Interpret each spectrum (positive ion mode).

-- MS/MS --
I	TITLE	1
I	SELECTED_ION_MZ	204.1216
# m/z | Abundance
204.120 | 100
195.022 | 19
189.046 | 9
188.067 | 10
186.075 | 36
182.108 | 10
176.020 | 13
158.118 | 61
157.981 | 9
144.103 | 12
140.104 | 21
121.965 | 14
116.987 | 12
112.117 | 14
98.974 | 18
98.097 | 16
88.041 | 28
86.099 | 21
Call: Best ion formula, uncertain: C9H18NO4+. Elutes at 0.8 min.

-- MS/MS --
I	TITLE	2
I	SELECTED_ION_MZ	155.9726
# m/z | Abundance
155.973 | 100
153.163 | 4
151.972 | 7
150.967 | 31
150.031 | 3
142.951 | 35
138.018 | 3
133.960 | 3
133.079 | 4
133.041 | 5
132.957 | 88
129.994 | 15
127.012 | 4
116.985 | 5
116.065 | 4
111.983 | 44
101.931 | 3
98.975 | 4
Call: Reads as inorganic or metal-containing ion. Confidence 0.80. Elutes at 0.8 min.

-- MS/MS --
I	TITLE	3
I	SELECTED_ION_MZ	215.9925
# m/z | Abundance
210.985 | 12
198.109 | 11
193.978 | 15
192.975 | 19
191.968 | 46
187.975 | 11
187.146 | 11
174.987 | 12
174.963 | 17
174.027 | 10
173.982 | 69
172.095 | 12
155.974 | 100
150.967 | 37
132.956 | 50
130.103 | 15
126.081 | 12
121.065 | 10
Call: Reads as inorganic or metal-containing ion. A better scan would help confirm this. Confidence 0.73. Elutes at 0.8 min.

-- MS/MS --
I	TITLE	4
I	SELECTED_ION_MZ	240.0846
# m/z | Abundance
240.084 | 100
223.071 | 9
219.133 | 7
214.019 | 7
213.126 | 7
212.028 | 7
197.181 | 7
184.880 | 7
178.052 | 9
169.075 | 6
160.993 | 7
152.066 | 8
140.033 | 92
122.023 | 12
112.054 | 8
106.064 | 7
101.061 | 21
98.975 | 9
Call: Likely formula C11H13NO5 ([M+H]+, ion C11H14NO5+). A better scan would help confirm this. Confidence 0.86. Elutes at 0.8 min.
Peak formulas, by exact mass: m/z 240.084 C11H14NO5+ precursor | m/z 140.033 C6H6NO3+ | m/z 122.023 C6H4NO2+ | m/z 106.064 C7H8N+

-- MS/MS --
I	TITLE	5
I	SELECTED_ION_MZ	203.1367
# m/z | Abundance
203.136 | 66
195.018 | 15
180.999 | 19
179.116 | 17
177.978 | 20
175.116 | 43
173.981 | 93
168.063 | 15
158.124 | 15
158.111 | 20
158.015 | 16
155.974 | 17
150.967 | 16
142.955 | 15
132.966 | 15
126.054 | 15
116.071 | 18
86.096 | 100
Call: Composition C9H19N2O3+; not identified further. A better scan would help confirm this. Much of the strong signal is not assigned to this ion. Elutes at 0.9 min.

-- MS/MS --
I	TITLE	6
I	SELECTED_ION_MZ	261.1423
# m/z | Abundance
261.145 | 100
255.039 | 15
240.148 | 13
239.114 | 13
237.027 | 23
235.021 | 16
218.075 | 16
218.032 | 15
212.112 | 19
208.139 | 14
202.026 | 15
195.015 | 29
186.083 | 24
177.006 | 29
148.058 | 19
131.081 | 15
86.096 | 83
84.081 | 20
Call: Fragments with one fitting formula: 86.096 C5H12N+, 84.081 C5H10N+. Formula: undetermined. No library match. Elutes at 0.9 min.

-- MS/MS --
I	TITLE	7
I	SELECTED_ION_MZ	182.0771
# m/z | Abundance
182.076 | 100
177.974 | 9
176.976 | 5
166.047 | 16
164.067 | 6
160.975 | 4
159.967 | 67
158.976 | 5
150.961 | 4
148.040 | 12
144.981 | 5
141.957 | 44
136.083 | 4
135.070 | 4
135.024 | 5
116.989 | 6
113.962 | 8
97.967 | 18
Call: Reads as inorganic or metal-containing ion. A better scan would help confirm this. Confidence 0.76. Elutes at 0.9 min.

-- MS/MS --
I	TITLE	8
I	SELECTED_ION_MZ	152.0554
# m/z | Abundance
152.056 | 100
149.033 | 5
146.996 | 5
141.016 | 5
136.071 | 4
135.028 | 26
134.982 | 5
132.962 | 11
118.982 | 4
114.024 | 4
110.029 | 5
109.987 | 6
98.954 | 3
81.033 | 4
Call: Composition C5H6N5O+; not identified further. A better scan would help confirm this. Elutes at 0.9 min.

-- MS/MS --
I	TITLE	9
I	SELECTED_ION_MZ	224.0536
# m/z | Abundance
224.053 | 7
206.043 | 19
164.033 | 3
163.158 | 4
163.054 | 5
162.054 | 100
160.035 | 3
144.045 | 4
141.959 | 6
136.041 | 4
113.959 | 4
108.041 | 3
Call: Likely formula C10H9NO5 ([M+H]+, ion C10H10NO5+). A better scan would help confirm this. Confidence 0.74. Elutes at 0.9 min.
Peak formulas, by exact mass: m/z 224.053 C10H10NO5+ precursor | m/z 206.043 C10H8NO4+ loss of H2O | m/z 162.054 C9H8NO2+ loss of CH2O3

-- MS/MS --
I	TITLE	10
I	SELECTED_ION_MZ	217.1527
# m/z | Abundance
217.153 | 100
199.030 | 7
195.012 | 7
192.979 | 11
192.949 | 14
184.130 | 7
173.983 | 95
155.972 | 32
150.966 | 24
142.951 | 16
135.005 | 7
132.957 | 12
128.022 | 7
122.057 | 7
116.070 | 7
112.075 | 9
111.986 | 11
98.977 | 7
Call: Best ion formula, uncertain: C10H21N2O3+. A better scan would help confirm this. Much of the strong signal is not assigned to this ion. Elutes at 1.0 min.

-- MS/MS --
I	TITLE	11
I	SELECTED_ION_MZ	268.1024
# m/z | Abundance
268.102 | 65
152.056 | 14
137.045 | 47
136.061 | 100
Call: [M+H]+ of C10H13N5O4, probably Adenosine, Nc1ncnc2c1ncn2C1OC(CO)C(O)C1O. Class: Purine nucleosides. Confidence 0.86. Elutes at 1.0 min.
Peak formulas, by exact mass: m/z 268.102 C10H14N5O4+ precursor | m/z 152.056 C5H6N5O+ | m/z 137.045 C5H5N4O+ | m/z 136.061 C5H6N5+ protonated adenine
Chance of each structure for C10H13N5O4 [M+H]+: Adenosine, Nc1ncnc2c1ncn2C1OC(CO)C(O)C1O 86% | none of these 14%

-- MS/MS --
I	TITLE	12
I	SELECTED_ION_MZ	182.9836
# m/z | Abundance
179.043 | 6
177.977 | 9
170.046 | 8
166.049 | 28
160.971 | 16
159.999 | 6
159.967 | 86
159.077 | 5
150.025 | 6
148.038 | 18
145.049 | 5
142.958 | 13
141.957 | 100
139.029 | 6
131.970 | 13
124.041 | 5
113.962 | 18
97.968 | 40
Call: Reads as inorganic or metal-containing ion. Confidence 0.80. Elutes at 1.0 min.

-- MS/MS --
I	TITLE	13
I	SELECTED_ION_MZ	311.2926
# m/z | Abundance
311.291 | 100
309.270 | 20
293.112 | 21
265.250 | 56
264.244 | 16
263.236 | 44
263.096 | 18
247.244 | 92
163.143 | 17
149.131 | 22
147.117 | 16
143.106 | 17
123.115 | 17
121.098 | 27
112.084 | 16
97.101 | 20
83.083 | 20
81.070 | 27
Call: Composition C20H39O2+; not identified further. Elutes at 1.0 min.

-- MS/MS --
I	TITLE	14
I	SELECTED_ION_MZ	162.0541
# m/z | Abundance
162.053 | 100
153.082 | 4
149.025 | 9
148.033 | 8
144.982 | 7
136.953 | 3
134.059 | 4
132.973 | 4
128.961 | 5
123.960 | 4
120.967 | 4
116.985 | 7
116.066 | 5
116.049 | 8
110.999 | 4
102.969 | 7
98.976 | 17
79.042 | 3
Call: Likely formula C9H7NO2 ([M+H]+, ion C9H8NO2+). Elutes at 1.1 min.

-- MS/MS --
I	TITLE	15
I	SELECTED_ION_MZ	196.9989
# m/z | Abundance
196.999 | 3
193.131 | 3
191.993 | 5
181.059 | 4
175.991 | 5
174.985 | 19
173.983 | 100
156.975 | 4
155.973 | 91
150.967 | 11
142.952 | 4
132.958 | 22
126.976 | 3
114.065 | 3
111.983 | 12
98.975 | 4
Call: Reads as inorganic or metal-containing ion. Confidence 0.80. Elutes at 1.1 min.

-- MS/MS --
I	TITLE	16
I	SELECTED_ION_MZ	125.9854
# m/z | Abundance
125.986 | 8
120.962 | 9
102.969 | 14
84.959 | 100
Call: Reads as calcium adduct ion (CaC3H4NO2+). A better scan would help confirm this. Confidence 0.76. Elutes at 1.1 min.

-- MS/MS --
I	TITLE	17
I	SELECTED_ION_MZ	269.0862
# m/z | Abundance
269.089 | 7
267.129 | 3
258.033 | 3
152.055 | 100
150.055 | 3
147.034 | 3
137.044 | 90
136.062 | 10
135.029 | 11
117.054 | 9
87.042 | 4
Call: [M+H]+ of C10H12N4O5; a weak lead is Inosine, O=c1nc[nH]c2c1ncn2C1OC(CO)C(O)C1O or something close to it. Confidence 0.63. Elutes at 1.2 min.
Peak formulas, by exact mass: m/z 269.089 C10H13N4O5+ precursor | m/z 152.055 C4H10NO5+ | m/z 117.054 C5H9O3+
Chance of each structure for C10H12N4O5 [M+H]+: Inosine, O=c1nc[nH]c2c1ncn2C1OC(CO)C(O)C1O 48% | Allopurinol riboside, OCC1OC(n2ncc3c(O)ncnc32)C(O)C1O 16% | 2-(hydroxymethyl)-5-(7H-purin-6-yloxy)oxolane-3,4-diol, OCC1OC(Oc2ncnc3nc[nH]c23)C(O)C1O 4% | none of these 32%

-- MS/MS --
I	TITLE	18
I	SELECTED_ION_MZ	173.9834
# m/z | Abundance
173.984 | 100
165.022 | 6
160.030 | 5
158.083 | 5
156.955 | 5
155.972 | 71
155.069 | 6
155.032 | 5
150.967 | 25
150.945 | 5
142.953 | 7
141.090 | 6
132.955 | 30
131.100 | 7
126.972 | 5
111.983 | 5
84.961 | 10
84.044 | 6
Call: Reads as inorganic or metal-containing ion. Confidence 0.80. Elutes at 1.2 min.

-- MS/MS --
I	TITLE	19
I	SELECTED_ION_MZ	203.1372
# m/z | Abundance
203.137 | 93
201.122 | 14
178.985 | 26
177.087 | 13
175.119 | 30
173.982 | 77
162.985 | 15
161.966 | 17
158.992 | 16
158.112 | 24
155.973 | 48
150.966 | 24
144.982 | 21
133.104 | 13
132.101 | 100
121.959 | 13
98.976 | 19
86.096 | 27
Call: Composition C9H19N2O3+; not identified further. A better scan would help confirm this. Much of the strong signal is not assigned to this ion. Elutes at 1.3 min.

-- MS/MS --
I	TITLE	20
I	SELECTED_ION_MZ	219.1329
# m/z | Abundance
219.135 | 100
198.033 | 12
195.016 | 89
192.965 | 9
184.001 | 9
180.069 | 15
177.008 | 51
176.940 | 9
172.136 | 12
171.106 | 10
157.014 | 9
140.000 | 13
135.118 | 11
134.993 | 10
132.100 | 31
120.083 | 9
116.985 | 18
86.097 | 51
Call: Fragments with one fitting formula: 86.097 C5H12N+. Formula: undetermined. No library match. Elutes at 1.3 min.

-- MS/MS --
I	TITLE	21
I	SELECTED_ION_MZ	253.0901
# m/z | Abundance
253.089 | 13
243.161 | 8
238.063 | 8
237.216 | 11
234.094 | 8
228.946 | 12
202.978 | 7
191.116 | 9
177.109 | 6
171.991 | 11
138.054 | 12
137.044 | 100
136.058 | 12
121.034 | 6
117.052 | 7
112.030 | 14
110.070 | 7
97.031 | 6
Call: [M+Na]+ of C8H14N4O4; best candidate, uncertain: 2'-Deoxy-5,6-dihydro-5-azacytidine, NC1=NC(=O)N(C2CC(O)C(CO)O2)CN1. Confidence 0.60. Elutes at 1.3 min.
Peak formulas, by exact mass: m/z 253.089 C8H14N4NaO4+ precursor | m/z 138.054 C7H8NO2+ | m/z 137.044 C5H5N4O+ | m/z 110.070 C5H8N3+
Chance of each structure for C8H14N4O4 [M+Na]+: 2'-Deoxy-5,6-dihydro-5-azacytidine, NC1=NC(=O)N(C2CC(O)C(CO)O2)CN1 60% | none of these 40%

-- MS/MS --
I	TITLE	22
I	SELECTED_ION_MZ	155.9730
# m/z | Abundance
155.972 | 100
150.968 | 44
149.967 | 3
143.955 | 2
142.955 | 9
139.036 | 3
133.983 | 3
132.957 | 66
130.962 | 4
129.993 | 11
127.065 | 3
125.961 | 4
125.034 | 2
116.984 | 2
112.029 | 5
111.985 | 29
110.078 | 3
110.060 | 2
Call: Reads as inorganic or metal-containing ion. Confidence 0.80. Elutes at 1.4 min.

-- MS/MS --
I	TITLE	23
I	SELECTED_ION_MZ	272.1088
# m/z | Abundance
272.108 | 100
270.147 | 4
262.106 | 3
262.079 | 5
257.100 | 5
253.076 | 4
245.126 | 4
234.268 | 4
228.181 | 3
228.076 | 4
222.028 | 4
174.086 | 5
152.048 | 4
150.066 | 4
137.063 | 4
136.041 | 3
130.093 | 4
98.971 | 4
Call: Composition C10H19NNaO6+; not identified further. Another ion of the same compound would help confirm this. Elutes at 1.4 min.

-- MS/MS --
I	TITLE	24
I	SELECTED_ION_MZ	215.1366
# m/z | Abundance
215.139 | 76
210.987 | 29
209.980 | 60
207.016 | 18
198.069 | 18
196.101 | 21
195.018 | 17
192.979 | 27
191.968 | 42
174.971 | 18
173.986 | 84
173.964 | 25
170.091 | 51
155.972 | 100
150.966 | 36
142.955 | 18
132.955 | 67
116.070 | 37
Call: Best ion formula, uncertain: C10H19N2O3+. A better scan would help confirm this. Much of the strong signal is not assigned to this ion. Elutes at 1.4 min.

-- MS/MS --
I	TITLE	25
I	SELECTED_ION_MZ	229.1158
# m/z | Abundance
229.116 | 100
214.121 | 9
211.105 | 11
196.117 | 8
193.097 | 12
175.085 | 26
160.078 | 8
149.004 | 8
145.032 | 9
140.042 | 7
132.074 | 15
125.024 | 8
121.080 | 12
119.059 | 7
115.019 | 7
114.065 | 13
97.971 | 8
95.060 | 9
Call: Best ion formula, uncertain: C10H17N2O4+. A better scan would help confirm this. Elutes at 1.5 min.

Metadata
Source: Mus musculus
Acquired on: maXis
Preparation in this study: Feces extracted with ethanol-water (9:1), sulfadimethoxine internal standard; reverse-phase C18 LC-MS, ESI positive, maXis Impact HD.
Sample metadata: material: feces; time: 6 months; method: reverse phase C18, ESI positive, maXis Impact HD; treatment: normal chow diet; antibiotics: none; extract: ethanol-water (9:1); strain: C57Bl/6; genotype: wild type
Data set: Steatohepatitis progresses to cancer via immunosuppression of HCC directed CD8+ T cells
